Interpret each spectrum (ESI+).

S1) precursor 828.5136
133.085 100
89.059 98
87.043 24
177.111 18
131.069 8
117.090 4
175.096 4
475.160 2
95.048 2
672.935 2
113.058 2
Likely OCCOCCOCCOCCOCCOCCOCCOCCOCCOCCOCCOCCOCCOCCOCCOCCOCCOCCO (C36H74O19, [M+NH4]+). Class: Organooxygen compounds. Estimated probability 0.70. RT = 285 s.
Ranked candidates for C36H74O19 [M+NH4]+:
- OCCOCCOCCOCCOCCOCCOCCOCCOCCOCCOCCOCCOCCOCCOCCOCCOCCOCCO: 0.70
- none of these: 0.30

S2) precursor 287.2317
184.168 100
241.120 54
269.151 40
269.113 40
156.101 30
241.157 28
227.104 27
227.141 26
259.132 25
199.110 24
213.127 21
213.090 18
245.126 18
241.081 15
Tentative composition C15H31N2O3+. This scan alone may not settle the call. RT = 289 s

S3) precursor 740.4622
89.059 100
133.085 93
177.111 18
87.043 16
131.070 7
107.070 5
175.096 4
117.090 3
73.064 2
Likely HO-PEG16-OH, OCCOCCOCCOCCOCCOCCOCCOCCOCCOCCOCCOCCOCCOCCOCCOCCO (C32H66O17, [M+NH4]+). Class: Organooxygen compounds. Estimated probability 0.84. RT = 271 s.
Ranked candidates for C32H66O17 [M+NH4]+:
- HO-PEG16-OH, OCCOCCOCCOCCOCCOCCOCCOCCOCCOCCOCCOCCOCCOCCOCCOCCO: 0.84
- none of these: 0.16

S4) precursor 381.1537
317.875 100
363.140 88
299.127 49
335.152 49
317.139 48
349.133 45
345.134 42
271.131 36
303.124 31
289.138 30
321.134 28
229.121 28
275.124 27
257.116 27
No formula scored well. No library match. RT = 270 s

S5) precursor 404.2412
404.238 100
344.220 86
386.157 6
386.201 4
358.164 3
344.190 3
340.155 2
Losses from the precursor: C2H4O2 to 344.220. Composition C23H34NO5+; not identified further. This scan alone may not settle the call. Estimated probability 0.92. RT = 292 s

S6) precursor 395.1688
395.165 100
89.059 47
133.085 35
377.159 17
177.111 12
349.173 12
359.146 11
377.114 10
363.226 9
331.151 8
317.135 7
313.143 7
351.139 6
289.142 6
Losses from the precursor: 2 H2O to 359.146, CH2O2 + H2O to 331.151. Low-mass fragments fit 133.085 C6H13O3+, 89.059 C4H9O2+. Commonly read as 133.085 (polyethylene glycol unit), 89.059 (polyethylene glycol unit), though other structures fit. No formula scored well. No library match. RT = 277 s

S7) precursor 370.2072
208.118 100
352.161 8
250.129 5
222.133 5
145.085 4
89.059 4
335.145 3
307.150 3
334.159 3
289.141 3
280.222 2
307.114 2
No formula scored well. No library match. RT = 284 s

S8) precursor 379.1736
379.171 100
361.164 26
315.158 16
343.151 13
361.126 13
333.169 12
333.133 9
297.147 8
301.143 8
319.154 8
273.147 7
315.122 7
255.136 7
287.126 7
Losses from the precursor: 2 H2O to 343.151. C20H27O7+; most likely C20H26O7 as [M+H]+. No structure assigned. Estimated probability 0.96. RT = 298 s

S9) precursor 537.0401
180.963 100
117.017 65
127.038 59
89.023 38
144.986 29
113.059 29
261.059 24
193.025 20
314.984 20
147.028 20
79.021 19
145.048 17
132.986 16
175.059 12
Low-mass fragments fit 127.038 C6H7O3+, 113.059 C6H9O2+, 89.023 C3H5O3+. No formula scored well. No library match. RT = 311 s

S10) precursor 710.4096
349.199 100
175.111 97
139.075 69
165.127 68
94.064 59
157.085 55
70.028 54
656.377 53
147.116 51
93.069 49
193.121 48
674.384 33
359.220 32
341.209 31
Losses from the precursor: 3 H2O to 656.377. Tentative composition C37H60NO12+. Estimated probability 0.82. RT = 308 s

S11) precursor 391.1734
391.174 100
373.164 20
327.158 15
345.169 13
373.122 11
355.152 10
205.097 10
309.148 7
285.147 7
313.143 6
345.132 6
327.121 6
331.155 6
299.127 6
C21H27O7+; most likely C21H26O7 as [M+H]+. No structure assigned. Estimated probability 0.91. RT = 298 s

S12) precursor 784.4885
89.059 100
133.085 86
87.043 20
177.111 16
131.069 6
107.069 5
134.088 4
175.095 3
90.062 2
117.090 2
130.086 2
Likely HO-PEG17-OH, OCCOCCOCCOCCOCCOCCOCCOCCOCCOCCOCCOCCOCCOCCOCCOCCOCCO (C34H70O18, [M+NH4]+). Class: Organooxygen compounds. Estimated probability 0.87. RT = 278 s.
Ranked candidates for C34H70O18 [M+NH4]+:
- HO-PEG17-OH, OCCOCCOCCOCCOCCOCCOCCOCCOCCOCCOCCOCCOCCOCCOCCOCCOCCO: 0.87
- none of these: 0.13

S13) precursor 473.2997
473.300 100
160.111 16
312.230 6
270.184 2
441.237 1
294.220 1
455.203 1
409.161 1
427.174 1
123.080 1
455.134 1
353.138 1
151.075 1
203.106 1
Tentative composition C27H41N2O5+. This scan alone may not settle the call. Estimated probability 0.73. RT = 282 s.
Ranked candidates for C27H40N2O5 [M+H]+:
- CC(=O)C1CCC2C3CCC4=CC(=NOCC(=O)NCCCC(=O)O)CCC4(C)C3CCC12C (in silico): 0.07
- COC(=O)C(C)NC(=O)CON=C1C=C2CCC3C(CCC4(C)C(C(C)=O)CCC34)C2(C)CC1 (in silico): 0.03
- CC(=O)C1CCC2C3CCC4=CC(=NOC(=O)C(NC(=O)O)C(C)C)CCC4(C)C3CCC12C: 0.03
- none of these: 0.87

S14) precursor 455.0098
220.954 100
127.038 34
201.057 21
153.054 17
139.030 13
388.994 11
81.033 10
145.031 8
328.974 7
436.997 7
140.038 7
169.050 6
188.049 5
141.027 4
Low-mass fragments fit 153.054 C8H9O3+, 127.038 C6H7O3+, 81.033 C5H5O+. No formula scored well. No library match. RT = 273 s

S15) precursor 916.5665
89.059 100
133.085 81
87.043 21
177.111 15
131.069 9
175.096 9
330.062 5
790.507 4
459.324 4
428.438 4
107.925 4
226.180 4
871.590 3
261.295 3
Likely OCCOCCOCCOCCOCCOCCOCCOCCOCCOCCOCCOCCOCCOCCOCCOCCOCCOCCOCCOCCO (C40H82O21, [M+NH4]+). Estimated probability 0.76. RT = 296 s.
Ranked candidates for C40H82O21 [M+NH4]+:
- OCCOCCOCCOCCOCCOCCOCCOCCOCCOCCOCCOCCOCCOCCOCCOCCOCCOCCOCCOCCO: 0.76
- none of these: 0.24

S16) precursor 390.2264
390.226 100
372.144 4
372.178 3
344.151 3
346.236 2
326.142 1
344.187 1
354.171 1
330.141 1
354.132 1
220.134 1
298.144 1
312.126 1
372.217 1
Probably not a sample metabolite as such: calcium adduct ion, CaC16H36N3O5+. Estimated probability 0.53. RT = 272 s

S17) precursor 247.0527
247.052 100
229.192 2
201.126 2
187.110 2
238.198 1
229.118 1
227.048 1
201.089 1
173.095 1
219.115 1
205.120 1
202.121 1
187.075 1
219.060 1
No formula scored well. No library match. RT = 275 s

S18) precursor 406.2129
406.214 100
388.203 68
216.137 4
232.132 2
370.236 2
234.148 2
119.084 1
Tentative formulas, best first: C23H33ClNO3+ 0.41. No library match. RT = 282 s

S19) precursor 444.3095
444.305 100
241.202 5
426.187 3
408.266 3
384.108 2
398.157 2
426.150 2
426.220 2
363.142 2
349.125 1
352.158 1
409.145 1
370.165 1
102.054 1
Low-mass fragments fit 102.054 C4H8NO2+. No formula scored well. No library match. RT = 305 s

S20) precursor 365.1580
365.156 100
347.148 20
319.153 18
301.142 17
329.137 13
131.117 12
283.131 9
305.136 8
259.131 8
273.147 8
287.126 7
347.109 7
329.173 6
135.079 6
Losses from the precursor: 2 H2O to 329.137, C2H4O2 to 305.136, CH2O2 + H2O to 301.142. C19H25O7+; most likely C19H24O7 as [M+H]+. No structure assigned. Estimated probability 0.95. RT = 288 s

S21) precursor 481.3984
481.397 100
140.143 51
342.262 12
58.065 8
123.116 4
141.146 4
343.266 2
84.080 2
C28H53N2O4+; most likely C28H52N2O4 as [M+H]+. No structure assigned. Class: Fatty Acyls. Estimated probability 0.99. RT = 304 s.
Ranked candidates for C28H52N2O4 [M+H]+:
- Bis(2,2,6,6-tetramethyl-4-piperidyl)sebacate, CC1(C)CC(OC(=O)CCCCCCCCC(=O)OC2CC(C)(C)NC(C)(C)C2)CC(C)(C)N1: 0.30
- CCCCCCCC(C(=O)OC1CC(C)(C)NC(C)(C)C1)C(=O)OC1CC(C)(C)NC(C)(C)C1: 0.04
- none of these: 0.66

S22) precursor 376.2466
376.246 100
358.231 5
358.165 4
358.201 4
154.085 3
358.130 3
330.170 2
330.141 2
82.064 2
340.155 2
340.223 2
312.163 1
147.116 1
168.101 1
Composition C22H34NO4+; not identified further. This scan alone may not settle the call. RT = 287 s

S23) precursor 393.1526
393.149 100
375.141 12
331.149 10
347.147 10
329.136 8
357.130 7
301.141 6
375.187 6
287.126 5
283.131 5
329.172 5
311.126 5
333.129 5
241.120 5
Losses from the precursor: H2O to 375.141, 2 H2O to 357.130, CH2O2 + H2O to 329.136. No formula scored well. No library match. RT = 285 s

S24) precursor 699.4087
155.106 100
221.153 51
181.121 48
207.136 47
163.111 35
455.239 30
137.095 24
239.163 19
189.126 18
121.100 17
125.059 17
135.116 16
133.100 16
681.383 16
Tentative composition C40H59O10+. Estimated probability 0.65. RT = 306 s

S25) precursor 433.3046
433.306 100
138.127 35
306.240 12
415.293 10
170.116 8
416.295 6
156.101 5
Losses from the precursor: H2O to 415.293. Tentative composition C25H41N2O4+. This scan alone may not settle the call. Estimated probability 0.81. RT = 295 s

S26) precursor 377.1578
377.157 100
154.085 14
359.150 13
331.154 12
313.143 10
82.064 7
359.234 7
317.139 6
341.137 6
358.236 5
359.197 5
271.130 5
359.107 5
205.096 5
Losses from the precursor: 2 H2O to 341.137. Composition C20H25O7+; not identified further. RT = 286 s

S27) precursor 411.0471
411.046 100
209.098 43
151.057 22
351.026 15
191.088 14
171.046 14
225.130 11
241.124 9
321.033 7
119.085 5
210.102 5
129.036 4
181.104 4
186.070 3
Losses from the precursor: C2H4O2 to 351.026. Low-mass fragments fit 119.085 C9H11+. Tentative formulas, best first: C16H20BrN4O2S+ 0.70. The first would be C16H19BrN4O2S as [M+H]+. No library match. RT = 279 s

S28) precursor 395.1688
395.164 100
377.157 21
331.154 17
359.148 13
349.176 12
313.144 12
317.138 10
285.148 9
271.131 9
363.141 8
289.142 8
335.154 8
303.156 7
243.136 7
Losses from the precursor: H2O to 377.157, CH4O to 363.141. No formula scored well. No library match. RT = 306 s

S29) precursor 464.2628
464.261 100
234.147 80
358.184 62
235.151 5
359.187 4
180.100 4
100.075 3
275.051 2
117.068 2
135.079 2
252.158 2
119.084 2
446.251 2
Tentative composition C25H38NO7+. Estimated probability 0.54. RT = 279 s

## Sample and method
Source given for the study: environmental samples
Instrument: LTQ Orbitrap Elite
Sample: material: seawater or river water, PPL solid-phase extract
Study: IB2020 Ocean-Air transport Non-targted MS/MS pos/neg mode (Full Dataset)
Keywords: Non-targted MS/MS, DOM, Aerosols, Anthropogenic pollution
